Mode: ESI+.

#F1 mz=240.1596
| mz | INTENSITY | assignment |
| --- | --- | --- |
| 85.0285 | 26 | C4H5O2+ |
| 87.0442 | 27 | C4H7O2+ |
| 89.0598 | 22 |  |
| 97.0286 | 21 | C5H5O2+ |
| 99.0442 | 34 | C5H7O2+ |
| 111.0443 | 34 | C6H7O2+ |
| 113.0596 | 22 | C6H9O2+ |
| 150.0915 | 29 | C9H12NO+ (C4H10O2 lost) |
| 173.0808 | 33 |  |
| 180.1387 | 16 | C11H18NO+ (C2H4O2 lost) |
| 194.0813 | 33 |  |
| 194.1173 | 17 | C11H16NO2+ (C2H6O lost) |
| 204.0661 | 18 |  |
| 222.0758 | 89 |  |
| 222.1094 | 27 |  |
| 222.1485 | 36 | C13H20NO2+ (H2O lost) |
| 223.1090 | 28 |  |
| 240.1594 | 1000 | C13H22NO3+ (precursor) |
Result: Tentative composition C13H22NO3+. Retention 65 s.

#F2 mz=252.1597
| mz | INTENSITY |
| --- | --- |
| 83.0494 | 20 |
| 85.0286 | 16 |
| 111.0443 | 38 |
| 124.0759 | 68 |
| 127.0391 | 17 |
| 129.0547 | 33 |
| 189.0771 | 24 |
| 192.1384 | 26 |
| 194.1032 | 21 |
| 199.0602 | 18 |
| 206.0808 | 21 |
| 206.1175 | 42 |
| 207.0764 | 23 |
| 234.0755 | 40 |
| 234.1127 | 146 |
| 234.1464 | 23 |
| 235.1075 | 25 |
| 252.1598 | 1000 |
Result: Tentative composition C14H22NO3+. Retention 68 s.

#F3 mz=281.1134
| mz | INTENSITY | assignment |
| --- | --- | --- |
| 120.0809 | 75 | C8H10N+ |
| 190.0863 | 34 | C11H12NO2+ (C2H5NO3 lost) |
| 191.1177 | 42 | C11H15N2O+ (C2H2O4 lost) |
| 217.0985 | 99 |  |
| 218.0813 | 43 | C12H12NO3+ (CH5NO2 lost) |
| 219.1131 | 66 | C12H15N2O2+ (CH2O3 lost) |
| 220.9570 | 52 |  |
| 221.1292 | 35 |  |
| 235.1075 | 89 | C12H15N2O3+ (CH2O2 lost) |
| 245.0931 | 125 | C13H13N2O3+ (2 H2O lost) |
| 245.1291 | 171 |  |
| 246.0759 | 34 | C13H12NO4+ (H2O + NH3 lost) |
| 262.9678 | 60 |  |
| 263.0664 | 45 |  |
| 263.1032 | 423 | C13H15N2O4+ (H2O lost) |
| 263.1394 | 287 |  |
| 264.0843 | 75 |  |
| 281.1143 | 1000 | C13H17N2O5+ (precursor) |
Result: Tentative composition C13H17N2O5+. The call may need more than this one scan. Retention 73 s.

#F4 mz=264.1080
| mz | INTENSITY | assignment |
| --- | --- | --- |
| 84.0446 | 19 |  |
| 103.0391 | 22 |  |
| 110.0600 | 18 |  |
| 125.0598 | 22 |  |
| 134.0814 | 25 |  |
| 142.0863 | 19 |  |
| 144.0657 | 1000 | C6H10NO3+ |
| 155.0338 | 19 |  |
| 190.0711 | 130 | C7H12NO5+ (C3H6O2 lost) |
| 202.1233 | 20 |  |
| 211.0604 | 24 |  |
| 218.1173 | 32 |  |
| 220.1335 | 23 |  |
| 228.1231 | 21 |  |
| 229.0713 | 23 |  |
| 246.1126 | 76 |  |
| 246.1330 | 23 |  |
| 247.1079 | 18 |  |
Result: Likely formula C10H17NO7 ([M+H]+, ion C10H18NO7+). Retention 74 s.
Structure candidates for C10H17NO7 [M+H]+, most likely first: CC(O)C(NC(CCCC(=O)O)C(=O)O)C(=O)O (10%); 2-acetamido-5-(2,3-dihydroxypropoxy)-5-oxopentanoic acid, CC(=O)NC(CCC(=O)OCC(O)CO)C(=O)O (8%); not listed (82%)

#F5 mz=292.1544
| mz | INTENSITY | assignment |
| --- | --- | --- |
| 95.0493 | 18 | C6H7O+ |
| 98.0601 | 17 | C5H8NO+ |
| 175.0754 | 14 | C11H11O2+ |
| 192.1386 | 18 | C12H18NO+ |
| 211.0601 | 19 |  |
| 211.0972 | 15 | C11H15O4+ (C5H7N lost) |
| 221.0809 | 20 | C12H13O4+ (C4H9N lost) |
| 230.1179 | 14 | C14H16NO2+ (C2H6O2 lost) |
| 239.0549 | 21 |  |
| 239.0915 | 37 |  |
| 247.0576 | 27 |  |
| 257.0654 | 32 |  |
| 257.1022 | 18 |  |
| 274.1068 | 18 |  |
| 274.1469 | 18 |  |
| 275.0747 | 18 |  |
| 275.1084 | 29 |  |
| 292.1556 | 1000 | C16H22NO4+ (precursor) |
Result: Tentative composition C16H22NO4+. Retention 81 s.

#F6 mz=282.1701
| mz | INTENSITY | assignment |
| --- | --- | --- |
| 97.0285 | 25 | C5H5O2+ |
| 149.0963 | 18 | C10H13O+ |
| 150.0776 | 28 |  |
| 151.0751 | 27 | C9H11O2+ |
| 178.0862 | 36 | C10H12NO2+ |
| 191.1070 | 18 | C12H15O2+ (C3H9NO2 lost) |
| 194.1176 | 25 | C11H16NO2+ (C4H8O2 lost) |
| 224.0921 | 31 | C11H14NO4+ (C4H10 lost) |
| 236.0913 | 21 |  |
| 236.1282 | 88 | C13H18NO3+ (C2H6O lost) |
| 237.0882 | 17 |  |
| 237.1240 | 28 |  |
| 246.1138 | 19 |  |
| 264.0876 | 40 |  |
| 264.1228 | 52 |  |
| 264.1606 | 25 | C15H22NO3+ (H2O lost) |
| 265.1189 | 56 |  |
| 282.1705 | 1000 | C15H24NO4+ (precursor) |
Result: Likely formula C15H23NO4 ([M+H]+, ion C15H24NO4+). Retention 83 s.

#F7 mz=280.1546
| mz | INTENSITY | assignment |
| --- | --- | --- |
| 125.0596 | 14 | C7H9O2+ |
| 149.0234 | 19 | C8H5O3+ |
| 150.0268 | 13 |  |
| 159.0590 | 13 |  |
| 164.0705 | 16 | C9H10NO2+ |
| 194.1177 | 26 | C11H16NO2+ (C4H6O2 lost) |
| 216.1384 | 23 | C14H18NO+ (CH2O2 + H2O lost) |
| 220.0975 | 14 | C12H14NO3+ (C3H8O lost) |
| 234.0765 | 15 |  |
| 234.1130 | 14 | C13H16NO3+ (C2H6O lost) |
| 234.1494 | 13 | C14H20NO2+ (CH2O2 lost) |
| 235.1086 | 14 |  |
| 248.0910 | 35 |  |
| 262.0714 | 17 |  |
| 262.1051 | 37 |  |
| 262.1469 | 28 |  |
| 263.1012 | 36 |  |
| 280.1551 | 1000 | C15H22NO4+ (precursor) |
Result: Tentative composition C15H22NO4+. Retention 85 s.

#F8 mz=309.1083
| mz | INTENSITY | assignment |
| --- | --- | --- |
| 140.0706 | 80 | C7H10NO2+ |
| 220.0968 | 43 | C12H14NO3+ (C2H3NO3 lost) |
| 229.0974 | 42 | C13H13N2O2+ (CH4O4 lost) |
| 232.1188 | 41 |  |
| 245.0937 | 62 |  |
| 245.1285 | 46 |  |
| 246.0764 | 38 | C13H12NO4+ (CH5NO2 lost) |
| 247.1081 | 77 | C13H15N2O3+ (CH2O3 lost) |
| 255.0768 | 47 | C14H11N2O3+ (3 H2O lost) |
| 263.1032 | 117 | C13H15N2O4+ (CH2O2 lost) |
| 264.1267 | 37 |  |
| 273.0873 | 228 | C14H13N2O4+ (2 H2O lost) |
| 273.1230 | 58 |  |
| 291.0981 | 476 | C14H15N2O5+ (H2O lost) |
| 291.1339 | 273 |  |
| 292.0824 | 83 | C14H14NO6+ (NH3 lost) |
| 292.1227 | 71 |  |
| 309.1086 | 1000 | C14H17N2O6+ (precursor) |
Result: Likely formula C14H16N2O6 ([M+H]+, ion C14H17N2O6+). Retention 90 s.
Structure candidates for C14H16N2O6 [M+H]+, most likely first: Indicaxanthin, O=C([O-])C1=CC(=CC=[N+]2CCCC2C(=O)O)CC(C(=O)O)N1 (10%); not listed (90%)

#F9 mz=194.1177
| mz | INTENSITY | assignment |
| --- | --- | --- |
| 85.0285 | 15 | C4H5O2+ |
| 91.0544 | 8 | C7H7+ |
| 93.0700 | 13 | C7H9+ |
| 107.0856 | 14 | C8H11+ (C3H5NO2 lost) |
| 120.0809 | 9 | C8H10N+ (C3H6O2 lost) |
| 121.0887 | 45 | C8H11N+• |
| 135.0443 | 39 | C8H7O2+ (C3H9N lost) |
| 135.0805 | 21 | C9H11O+ (C2H5NO lost) |
| 147.1172 | 20 |  |
| 148.0759 | 24 | C9H10NO+ (C2H6O lost) |
| 148.1120 | 18 | C10H14N+ (CH2O2 lost) |
| 149.0602 | 56 | C9H9O2+ (C2H7N lost) |
| 162.0916 | 12 | C10H12NO+ (CH4O lost) |
| 166.0866 | 34 | C9H12NO2+ (C2H4 lost) |
| 176.0705 | 55 |  |
| 176.1071 | 57 | C11H14NO+ (H2O lost) |
| 177.1135 | 10 |  |
| 194.1178 | 1000 | C11H16NO2+ (precursor) |
Result: Likely formula C11H15NO2 ([M+H]+, ion C11H16NO2+). Retention 90 s.

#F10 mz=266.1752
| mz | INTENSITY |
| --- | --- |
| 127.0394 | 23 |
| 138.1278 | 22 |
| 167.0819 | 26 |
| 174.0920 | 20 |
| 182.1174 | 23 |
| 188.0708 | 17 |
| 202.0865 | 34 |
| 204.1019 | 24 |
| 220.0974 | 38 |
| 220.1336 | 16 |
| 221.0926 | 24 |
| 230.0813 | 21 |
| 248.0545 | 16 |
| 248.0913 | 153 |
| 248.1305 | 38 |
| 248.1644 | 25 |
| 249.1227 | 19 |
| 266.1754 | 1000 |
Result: Tentative composition C15H24NO3+. A better scan would help confirm this. Retention 95 s.

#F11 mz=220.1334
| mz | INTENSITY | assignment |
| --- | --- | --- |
| 83.0492 | 12 | C5H7O+ |
| 90.0551 | 39 | C3H8NO2+ |
| 111.0441 | 14 | C6H7O2+ |
| 116.0707 | 19 | C5H10NO2+ |
| 126.0548 | 15 | C6H8NO2+ (C7H10 lost) |
| 142.0861 | 19 | C7H12NO2+ (C6H6 lost) |
| 152.0706 | 14 | C8H10NO2+ (C5H8 lost) |
| 167.0701 | 17 |  |
| 170.0812 | 15 |  |
| 174.0908 | 19 | C11H12NO+ (C2H6O lost) |
| 174.1269 | 17 |  |
| 184.0970 | 21 |  |
| 185.0810 | 15 |  |
| 188.0914 | 14 |  |
| 202.1064 | 19 |  |
| 202.1232 | 24 | C13H16NO+ (H2O lost) |
| 205.1593 | 20 |  |
| 220.1334 | 1000 | C13H18NO2+ (precursor) |
Result: Likely formula C13H17NO2 ([M+H]+, ion C13H18NO2+). Retention 97 s.

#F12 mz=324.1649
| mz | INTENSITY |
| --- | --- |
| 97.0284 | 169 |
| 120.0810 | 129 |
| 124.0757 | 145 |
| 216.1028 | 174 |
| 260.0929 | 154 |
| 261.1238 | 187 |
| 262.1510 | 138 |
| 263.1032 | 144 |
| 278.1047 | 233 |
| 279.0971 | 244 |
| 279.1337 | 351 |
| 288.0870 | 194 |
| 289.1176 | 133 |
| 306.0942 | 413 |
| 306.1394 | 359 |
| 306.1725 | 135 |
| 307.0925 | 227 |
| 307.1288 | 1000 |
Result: Low-mass fragments fit 124.0757 C7H10NO+, 120.0810 C8H10N+, 97.0284 C5H5O2+. Formula: undetermined. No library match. Retention 99 s.

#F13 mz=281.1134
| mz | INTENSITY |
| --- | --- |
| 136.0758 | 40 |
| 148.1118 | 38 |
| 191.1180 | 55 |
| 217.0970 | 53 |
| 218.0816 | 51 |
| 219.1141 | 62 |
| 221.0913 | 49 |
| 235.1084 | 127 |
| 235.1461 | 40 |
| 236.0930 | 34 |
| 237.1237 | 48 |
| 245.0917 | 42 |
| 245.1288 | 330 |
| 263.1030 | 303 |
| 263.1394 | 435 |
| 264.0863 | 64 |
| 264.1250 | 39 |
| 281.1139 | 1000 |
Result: Tentative composition C13H17N2O5+. This ion alone may not settle the call. Retention 99 s.

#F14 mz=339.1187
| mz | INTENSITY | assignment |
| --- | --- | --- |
| 138.0553 | 84 | C7H8NO2+ |
| 204.1023 | 83 | C12H14NO2+ |
| 232.0974 | 110 | C13H14NO3+ |
| 248.0919 | 85 | C13H14NO4+ (C2H5NO3 lost) |
| 275.1026 | 181 | C14H15N2O4+ (CH2O2 + H2O lost) |
| 276.0879 | 90 | C14H14NO5+ (CH5NO2 lost) |
| 277.1186 | 100 | C14H17N2O4+ (CH2O3 lost) |
| 279.0986 | 79 | C13H15N2O5+ (C2H4O2 lost) |
| 293.1136 | 218 | C14H17N2O5+ (CH2O2 lost) |
| 294.1421 | 128 |  |
| 303.0970 | 194 | C15H15N2O5+ (2 H2O lost) |
| 303.1334 | 89 |  |
| 304.1203 | 85 |  |
| 321.1082 | 781 | C15H17N2O6+ (H2O lost) |
| 321.1449 | 322 |  |
| 322.0912 | 152 |  |
| 322.1363 | 201 |  |
| 339.1180 | 1000 | C15H19N2O7+ (precursor) |
Result: Likely formula C15H18N2O7 ([M+H]+, ion C15H19N2O7+). Retention 101 s.

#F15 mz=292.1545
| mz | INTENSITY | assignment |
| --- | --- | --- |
| 113.0595 | 20 | C6H9O2+ |
| 139.0753 | 18 | C8H11O2+ |
| 146.0111 | 18 |  |
| 183.0655 | 19 | C9H11O4+ |
| 193.0858 | 35 | C11H13O3+ (C5H9NO lost) |
| 211.0609 | 30 |  |
| 221.0810 | 25 | C12H13O4+ (C4H9N lost) |
| 239.0541 | 19 |  |
| 239.0922 | 44 |  |
| 246.1133 | 24 | C14H16NO3+ (C2H6O lost) |
| 246.1506 | 22 |  |
| 247.0956 | 22 |  |
| 257.0661 | 48 |  |
| 257.1017 | 40 |  |
| 274.1096 | 31 |  |
| 274.1441 | 43 | C16H20NO3+ (H2O lost) |
| 275.1072 | 28 |  |
| 292.1557 | 1000 | C16H22NO4+ (precursor) |
Result: Composition C16H22NO4+; not identified further. Retention 105 s.

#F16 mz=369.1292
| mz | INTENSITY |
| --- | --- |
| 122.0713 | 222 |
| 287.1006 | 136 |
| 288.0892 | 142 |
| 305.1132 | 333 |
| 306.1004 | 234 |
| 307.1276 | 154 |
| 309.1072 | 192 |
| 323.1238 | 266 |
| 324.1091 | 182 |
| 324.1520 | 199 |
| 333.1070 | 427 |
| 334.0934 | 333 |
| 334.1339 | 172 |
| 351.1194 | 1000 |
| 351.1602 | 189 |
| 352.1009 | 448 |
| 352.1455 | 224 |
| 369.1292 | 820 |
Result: Mass differences fit H2O to 351.1194, H2O + NH3 to 334.0934, CH2O2 to 323.1238, CH2O2 + H2O to 305.1132. Low-mass fragments fit 122.0713 C6H8N3+. Formula: undetermined. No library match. Retention 106 s.

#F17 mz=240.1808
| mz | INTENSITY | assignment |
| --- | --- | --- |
| 89.0599 | 501 | C4H9O2+ |
| 99.0441 | 143 | C5H7O2+ |
| 103.0388 | 127 | C4H7O3+ |
| 111.0440 | 102 | C6H7O2+ |
| 113.0600 | 86 | C6H9O2+ |
| 133.0860 | 288 |  |
| 141.0549 | 90 |  |
| 159.0657 | 103 |  |
| 173.0812 | 157 |  |
| 180.1383 | 108 |  |
| 194.0815 | 140 |  |
| 195.0765 | 118 |  |
| 195.1235 | 1000 | C8H19O5+ (C2H7N lost) |
| 204.1003 | 91 |  |
| 222.0765 | 250 |  |
| 222.1100 | 133 |  |
| 222.1481 | 171 |  |
| 223.1092 | 133 |  |
Result: Likely formula C10H22O5 ([M+NH4]+, ion C10H26NO5+). A better scan would help confirm this. Retention 107 s.
Structure candidates for C10H22O5 [M+NH4]+, most likely first: 3,6,9,12-Tetraoxatetradecan-1-ol, CCOCCOCCOCCOCCO (39%); not listed (61%)

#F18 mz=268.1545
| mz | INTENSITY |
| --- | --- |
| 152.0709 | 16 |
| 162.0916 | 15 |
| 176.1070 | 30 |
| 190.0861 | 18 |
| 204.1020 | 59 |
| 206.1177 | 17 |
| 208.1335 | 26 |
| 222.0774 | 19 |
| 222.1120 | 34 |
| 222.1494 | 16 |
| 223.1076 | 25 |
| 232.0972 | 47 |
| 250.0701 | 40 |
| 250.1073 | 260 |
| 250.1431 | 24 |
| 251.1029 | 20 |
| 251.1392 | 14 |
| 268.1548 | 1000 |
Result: Composition C14H22NO4+; not identified further. Retention 107 s.

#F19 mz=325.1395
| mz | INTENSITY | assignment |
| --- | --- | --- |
| 140.0707 | 67 | C7H10NO2+ |
| 209.1172 | 68 | C12H17O3+ |
| 237.1129 | 57 | C13H17O4+ (C2H4N2O2 lost) |
| 246.1123 | 57 | C14H16NO3+ (CH5NO3 lost) |
| 247.1081 | 59 | C13H15N2O3+ (C2H6O3 lost) |
| 251.1402 | 82 | C13H19N2O3+ (C2H2O3 lost) |
| 261.1242 | 84 | C14H17N2O3+ (CH2O2 + H2O lost) |
| 262.1059 | 68 |  |
| 263.1036 | 58 | C13H15N2O4+ (C2H6O2 lost) |
| 279.0973 | 59 | C13H15N2O5+ (C2H6O lost) |
| 279.1345 | 102 | C14H19N2O4+ (CH2O2 lost) |
| 280.1204 | 77 |  |
| 289.1182 | 131 | C15H17N2O4+ (2 H2O lost) |
| 290.1037 | 67 |  |
| 307.0921 | 168 |  |
| 307.1295 | 444 | C15H19N2O5+ (H2O lost) |
| 308.1151 | 198 |  |
| 325.1406 | 1000 | C15H21N2O6+ (precursor) |
Result: Likely formula C15H20N2O6 ([M+H]+, ion C15H21N2O6+). Retention 112 s.

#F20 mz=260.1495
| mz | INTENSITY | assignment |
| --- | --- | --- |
| 109.0763 | 280 |  |
| 126.0550 | 353 |  |
| 137.0597 | 229 | C8H9O2+ |
| 168.0656 | 507 |  |
| 179.0707 | 433 | C10H11O3+ (C2H11NO2 lost) |
| 196.0969 | 353 | C10H14NO3+ (C2H8O2 lost) |
| 197.0812 | 312 | C10H13O4+ (C2H9NO lost) |
| 207.0657 | 336 |  |
| 210.0761 | 223 |  |
| 213.9863 | 567 |  |
| 215.0819 | 470 |  |
| 224.0918 | 260 |  |
| 225.0758 | 748 |  |
| 225.1128 | 242 | C12H17O4+ (H2O + NH3 lost) |
| 242.1015 | 299 |  |
| 242.1398 | 256 | C12H20NO4+ (H2O lost) |
| 242.8843 | 251 |  |
| 243.0866 | 1000 |  |
Result: Tentative composition C12H22NO5+. A better scan would help confirm this. Retention 113 s.

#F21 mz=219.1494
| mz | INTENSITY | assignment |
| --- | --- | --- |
| 85.0284 | 10 |  |
| 87.0440 | 16 |  |
| 95.0492 | 14 |  |
| 97.0649 | 11 |  |
| 113.0599 | 12 |  |
| 118.0651 | 17 |  |
| 119.0860 | 10 |  |
| 125.0599 | 14 |  |
| 132.0444 | 34 |  |
| 132.0811 | 69 | C9H10N+ (C4H9NO lost) |
| 141.0546 | 11 |  |
| 146.0602 | 324 | C9H8NO+ (C4H11N lost) |
| 160.0760 | 1000 | C10H10NO+ (C3H9N lost) |
| 173.0710 | 17 |  |
| 201.0661 | 30 |  |
| 201.1021 | 19 |  |
| 203.1432 | 14 |  |
| 219.1494 | 841 | C13H19N2O+ (precursor) |
Result: Likely formula C13H18N2O ([M+H]+, ion C13H19N2O+). Retention 117 s.

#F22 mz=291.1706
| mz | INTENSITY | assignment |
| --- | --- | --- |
| 202.1225 | 33 |  |
| 205.0974 | 39 |  |
| 206.1049 | 16 |  |
| 229.0989 | 26 |  |
| 229.1338 | 14 |  |
| 231.1132 | 16 |  |
| 245.1299 | 35 |  |
| 246.1342 | 12 |  |
| 247.1086 | 41 | C13H15N2O3+ (C3H8 lost) |
| 247.1445 | 29 |  |
| 255.0778 | 17 |  |
| 255.1129 | 13 |  |
| 255.1501 | 23 |  |
| 263.1394 | 14 |  |
| 273.0878 | 39 |  |
| 273.1252 | 88 |  |
| 273.1601 | 1000 | C16H21N2O2+ (H2O lost) |
| 291.1714 | 778 | C16H23N2O3+ (precursor) |
Result: [M+H]+ of C16H22N2O3; a weak lead is Procaterol, CCC(NC(C)C)C(O)c1ccc(O)c2nc(O)ccc12 or something close to it. Retention 118 s.
Structure candidates for C16H22N2O3 [M+H]+, most likely first: Procaterol, CCC(NC(C)C)C(O)c1ccc(O)c2nc(O)ccc12 (38%); CC1CC23NC4CCN2C(=O)CCC32C(CC(=O)C42)C1O (in silico) (3%); not listed (59%)

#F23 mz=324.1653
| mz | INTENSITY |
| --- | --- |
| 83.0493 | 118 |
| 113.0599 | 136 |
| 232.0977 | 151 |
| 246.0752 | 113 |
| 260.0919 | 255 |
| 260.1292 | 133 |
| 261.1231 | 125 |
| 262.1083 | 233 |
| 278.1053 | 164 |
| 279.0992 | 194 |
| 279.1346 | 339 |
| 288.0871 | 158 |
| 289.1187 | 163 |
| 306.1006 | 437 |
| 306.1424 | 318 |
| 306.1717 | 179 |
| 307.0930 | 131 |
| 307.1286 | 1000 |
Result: Low-mass fragments fit 113.0599 C6H9O2+, 83.0493 C5H7O+. Formula: undetermined. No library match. Retention 123 s.

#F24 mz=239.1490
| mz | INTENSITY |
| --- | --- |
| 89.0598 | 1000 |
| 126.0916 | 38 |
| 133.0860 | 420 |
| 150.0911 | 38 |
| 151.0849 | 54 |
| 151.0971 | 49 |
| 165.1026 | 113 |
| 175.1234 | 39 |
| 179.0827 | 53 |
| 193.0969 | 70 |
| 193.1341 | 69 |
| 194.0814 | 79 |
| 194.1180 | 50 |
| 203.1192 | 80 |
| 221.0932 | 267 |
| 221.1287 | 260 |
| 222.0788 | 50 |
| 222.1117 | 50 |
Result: Low-mass fragments fit 165.1026 C9H13N2O+, 133.0860 C6H13O3+, 89.0598 C4H9O2+. Formula candidates: C10H23O6+, score 0.21. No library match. Retention 126 s.

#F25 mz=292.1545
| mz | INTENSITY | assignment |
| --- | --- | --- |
| 96.0808 | 48 | C6H10N+ |
| 109.0648 | 19 | C7H9O+ |
| 193.0862 | 24 | C11H13O3+ (C5H9NO lost) |
| 211.0598 | 22 |  |
| 211.0961 | 22 | C11H15O4+ (C5H7N lost) |
| 221.0801 | 24 | C12H13O4+ (C4H9N lost) |
| 228.1374 | 20 |  |
| 239.0547 | 19 |  |
| 239.0915 | 47 |  |
| 246.1143 | 17 |  |
| 247.0959 | 26 | C14H15O4+ (C2H7N lost) |
| 256.1352 | 24 |  |
| 257.0668 | 34 |  |
| 257.1027 | 44 |  |
| 274.1100 | 52 |  |
| 274.1444 | 133 | C16H20NO3+ (H2O lost) |
| 275.1086 | 22 |  |
| 292.1552 | 1000 | C16H22NO4+ (precursor) |
Result: Likely formula C16H21NO4 ([M+H]+, ion C16H22NO4+). Retention 126 s.

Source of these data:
Source given for the study: Ocean Environmental Samples
MS platform: Q Exactive
Sample: method: Q Exactive LC-MS
Dataset: 220420 PlumesBlooms EnvMetabOrbi
